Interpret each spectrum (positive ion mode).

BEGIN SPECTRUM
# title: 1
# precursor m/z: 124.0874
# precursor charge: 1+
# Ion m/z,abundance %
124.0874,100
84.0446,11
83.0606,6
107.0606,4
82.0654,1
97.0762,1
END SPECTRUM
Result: The ion is C6H10N3+. Eluted at 6.1 min.

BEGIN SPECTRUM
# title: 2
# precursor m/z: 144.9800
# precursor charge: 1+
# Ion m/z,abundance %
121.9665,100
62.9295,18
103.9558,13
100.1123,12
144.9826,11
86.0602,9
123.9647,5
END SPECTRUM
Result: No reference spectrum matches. No formula scored well. Eluted at 6.3 min.

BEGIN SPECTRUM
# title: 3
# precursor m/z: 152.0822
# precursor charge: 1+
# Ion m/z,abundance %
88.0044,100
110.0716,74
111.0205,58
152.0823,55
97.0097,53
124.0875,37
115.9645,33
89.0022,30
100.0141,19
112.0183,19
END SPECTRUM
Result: Ion formula probably C7H10N3O+. Eluted at 6.1 min.

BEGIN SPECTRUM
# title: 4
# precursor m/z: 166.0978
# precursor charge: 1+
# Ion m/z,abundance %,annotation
124.0873,100,C6H10N3+ loss of C2H2O
166.0978,59,precursor
125.0826,49,
125.0713,22,C6H9N2O+ loss of C2H3N
149.0713,16,C8H9N2O+ loss of NH3
126.0665,10,C5H8N3O+ loss of C3H4
125.0902,10,
150.0664,8,C7H8N3O+ loss of CH4
84.0446,5,C4H6NO+ loss of C4H6N2
83.0606,5,C4H7N2+ loss of C4H5NO
END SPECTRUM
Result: C8H12N3O+; most likely C8H11N3O as [M+H]+. No structure assigned. Eluted at 6.3 min.
Ranked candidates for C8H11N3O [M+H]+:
- N-(2,5-dimethylpyrimidin-4-yl)acetamide, CC(=O)Nc1nc(C)ncc1C (in silico): 0.09
- CC(=O)Nc1cnc(C)nc1C (in silico): 0.04
- CC(=O)Nc1nc(C)cnc1C (in silico): 0.04
- something else: 0.83

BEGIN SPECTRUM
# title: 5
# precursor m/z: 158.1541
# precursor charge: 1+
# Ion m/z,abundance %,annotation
158.1541,100,precursor
102.0917,27,C5H12NO+ loss of C4H8
126.0668,12,
100.0759,11,C5H10NO+ loss of C4H10
72.0811,9,C4H10N+ loss of C5H10O
72.0448,8,C3H6NO+ loss of C6H14
98.0965,7,C6H12N+ loss of C3H8O
100.9170,6,
89.0235,6,
80.9561,6,
END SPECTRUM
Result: The ion is C9H20NO+. Eluted at 6.1 min.
Ranked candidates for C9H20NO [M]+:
- 4-butyl-4-methylmorpholin-4-ium, CCCC[N+]1(C)CCOCC1: 0.20
- something else: 0.80

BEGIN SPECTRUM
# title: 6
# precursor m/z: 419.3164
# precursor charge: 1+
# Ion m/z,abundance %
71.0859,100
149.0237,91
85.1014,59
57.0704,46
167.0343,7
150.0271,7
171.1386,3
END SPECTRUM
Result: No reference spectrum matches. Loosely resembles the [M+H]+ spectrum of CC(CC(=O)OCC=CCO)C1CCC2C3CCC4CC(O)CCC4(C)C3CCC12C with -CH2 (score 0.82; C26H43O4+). Candidate ion formulas, none certain: C26H43O4+ (78% of fragment height). If C26H43O4+: fragments: 167.0343 C8H7O4+, 149.0237 C8H5O3+, 85.1014 C6H13+, 71.0859 C5H11+, 57.0704 C4H9+. Eluted at 6.1 min.

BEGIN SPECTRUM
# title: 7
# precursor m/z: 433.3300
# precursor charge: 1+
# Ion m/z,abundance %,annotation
71.0859,100,C5H11+
85.1013,67,C6H13+
57.0704,61,C4H9+
149.0237,45,C8H5O3+
83.0859,5,C6H11+
367.6794,4,
86.1048,3,
72.0892,3,
END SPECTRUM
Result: C27H45O4+; most likely C27H44O4 as [M+H]+. No structure assigned. Class: Benzene and substituted derivatives. Eluted at 6.2 min.
Ranked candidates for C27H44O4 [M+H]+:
- CC(C)CCCCCCCOC(=O)c1ccccc1C(=O)OCCCCCCC(C)C: 0.14
- 2-O-decyl 1-O-nonyl benzene-1,2-dicarboxylate, CCCCCCCCCCOC(=O)c1ccccc1C(=O)OCCCCCCCCC: 0.09
- something else: 0.77

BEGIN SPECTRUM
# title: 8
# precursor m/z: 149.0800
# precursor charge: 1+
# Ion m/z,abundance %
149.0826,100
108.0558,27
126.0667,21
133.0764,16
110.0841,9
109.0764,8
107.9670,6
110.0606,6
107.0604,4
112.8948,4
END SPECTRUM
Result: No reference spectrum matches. No formula scored well. Eluted at 6.1 min.

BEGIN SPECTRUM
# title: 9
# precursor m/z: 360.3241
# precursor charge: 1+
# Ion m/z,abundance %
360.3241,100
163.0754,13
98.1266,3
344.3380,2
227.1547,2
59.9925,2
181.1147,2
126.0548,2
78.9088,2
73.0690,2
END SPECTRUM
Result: The ion is C22H43NNaO+. Another ion of the same compound would help confirm this. Eluted at 6.2 min.

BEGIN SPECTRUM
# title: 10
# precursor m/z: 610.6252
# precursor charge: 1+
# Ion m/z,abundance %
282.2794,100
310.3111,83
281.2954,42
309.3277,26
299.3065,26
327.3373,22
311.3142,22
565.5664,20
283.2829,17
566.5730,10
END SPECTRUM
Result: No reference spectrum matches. Candidate ion formulas, none certain: C38H80N3O2+ (61% of fragment height). The first would be C38H79N3O2 as [M+H]+. If C38H80N3O2+: fragment formulas: 565.5664 C36H73N2O2+, 327.3373 C20H43N2O+, 310.3111 C20H40NO+, 309.3277 C20H41N2+, 299.3065 C18H39N2O+, 282.2794 C18H36NO+, 281.2954 C18H37N2+. Mass differences fit C2H7N to 565.5664. Eluted at 6.1 min.

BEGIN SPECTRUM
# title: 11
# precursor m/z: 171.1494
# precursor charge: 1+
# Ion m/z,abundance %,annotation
171.1494,100,precursor
89.0711,81,C3H9N2O+ loss of C6H10
72.0447,52,C3H6NO+ loss of C6H13N
83.0857,11,C6H11+ loss of C3H8N2O
130.0616,8,
100.1121,6,C6H14N+ loss of C3H5NO
112.0759,6,C6H10NO+ loss of C3H9N
72.9374,4,
55.0548,3,
END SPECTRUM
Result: C9H19N2O+; most likely C9H18N2O as [M+H]+. No structure assigned. Eluted at 6.2 min.
Ranked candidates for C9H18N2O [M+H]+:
- 3-Cyclohexyl-1,1-dimethylurea, CN(C)C(=O)NC1CCCCC1: 0.27
- something else: 0.73

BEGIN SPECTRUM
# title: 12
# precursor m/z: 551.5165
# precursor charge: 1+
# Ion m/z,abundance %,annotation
282.2793,100,C18H36NO+
296.2587,82,C18H34NO2+
295.2748,41,C18H35N2O+
281.2954,27,C18H37N2+
299.3066,19,C18H39N2O+
283.2823,18,
313.2847,16,C18H37N2O2+
297.2617,15,
551.5164,12,precursor
71.0858,4,
END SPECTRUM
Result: Ion formula probably C34H67N2O3+. Eluted at 6.4 min.

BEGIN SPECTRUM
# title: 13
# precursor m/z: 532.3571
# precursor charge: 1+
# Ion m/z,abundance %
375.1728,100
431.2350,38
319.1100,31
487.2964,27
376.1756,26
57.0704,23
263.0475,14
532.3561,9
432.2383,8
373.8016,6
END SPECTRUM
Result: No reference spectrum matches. No formula scored well. By mass alone: 57.0704 C4H9+. Eluted at 6.2 min.

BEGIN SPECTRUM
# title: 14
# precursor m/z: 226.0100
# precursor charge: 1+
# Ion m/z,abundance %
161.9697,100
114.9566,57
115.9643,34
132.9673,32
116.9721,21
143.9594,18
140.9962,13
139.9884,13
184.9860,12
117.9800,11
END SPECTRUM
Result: Likely inorganic or metal-containing ion. Eluted at 6.4 min.

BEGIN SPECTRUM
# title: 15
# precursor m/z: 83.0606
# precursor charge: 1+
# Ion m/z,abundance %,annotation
83.0606,100,precursor
56.0500,10,C3H6N+ loss of HCN
55.0547,2,
62.7443,1,
80.1784,1,
END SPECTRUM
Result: C4H7N2+; most likely C4H6N2 as [M+H]+. No structure assigned. A better scan would help confirm this. Eluted at 6.1 min.
Ranked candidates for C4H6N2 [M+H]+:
- Fomepizole, Cc1cn[nH]c1: 0.32
- 2-Methylimidazole, Cc1ncc[nH]1: 0.06
- 1-Methylimidazole, Cn1ccnc1: 0.06
- something else: 0.56

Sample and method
Organism: Mus musculus
Instrument: Q Exactive
Material: blood plasma
Time: 10 weeks
Title: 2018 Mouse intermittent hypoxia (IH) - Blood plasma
